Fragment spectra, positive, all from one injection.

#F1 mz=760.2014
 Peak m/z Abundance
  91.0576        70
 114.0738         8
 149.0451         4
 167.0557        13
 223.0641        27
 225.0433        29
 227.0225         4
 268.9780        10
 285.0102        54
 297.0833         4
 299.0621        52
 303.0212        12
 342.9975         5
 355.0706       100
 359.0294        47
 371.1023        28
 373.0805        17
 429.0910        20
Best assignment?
Likely siloxane background ion. Retention 765 s.

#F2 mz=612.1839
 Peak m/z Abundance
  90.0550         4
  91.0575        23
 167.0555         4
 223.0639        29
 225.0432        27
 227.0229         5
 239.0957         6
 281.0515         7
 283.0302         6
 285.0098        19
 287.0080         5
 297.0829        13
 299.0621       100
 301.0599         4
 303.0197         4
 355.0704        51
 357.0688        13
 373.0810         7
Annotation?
Likely siloxane background ion. Retention 743 s.

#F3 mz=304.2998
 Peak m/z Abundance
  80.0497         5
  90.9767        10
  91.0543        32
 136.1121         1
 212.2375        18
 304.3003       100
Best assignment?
Tentatively Benzododecinium, CCCCCCCCCCCC[N+](C)(C)Cc1ccccc1 or a related isomer (C21H38N, [M]+). Likely class: Benzene and substituted derivatives. Retention 786 s.
Peak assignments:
m/z 304.3003 C21H38N+ precursor
m/z 212.2375 C14H30N+ loss of C7H8
m/z 91.0543 C7H7+
m/z 80.0497 C5H6N+
Candidates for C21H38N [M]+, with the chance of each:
0.62 Benzododecinium, CCCCCCCCCCCC[N+](C)(C)Cc1ccccc1
0.38 other

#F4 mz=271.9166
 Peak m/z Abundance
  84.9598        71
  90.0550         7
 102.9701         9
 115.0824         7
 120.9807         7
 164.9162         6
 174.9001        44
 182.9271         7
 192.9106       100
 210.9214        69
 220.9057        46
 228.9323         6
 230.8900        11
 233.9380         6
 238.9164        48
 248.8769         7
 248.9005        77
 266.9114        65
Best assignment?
Likely inorganic or metal-containing ion. Retention 817 s.

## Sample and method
Source given for the study: environmental samples
Instrument: Q Exactive
Material: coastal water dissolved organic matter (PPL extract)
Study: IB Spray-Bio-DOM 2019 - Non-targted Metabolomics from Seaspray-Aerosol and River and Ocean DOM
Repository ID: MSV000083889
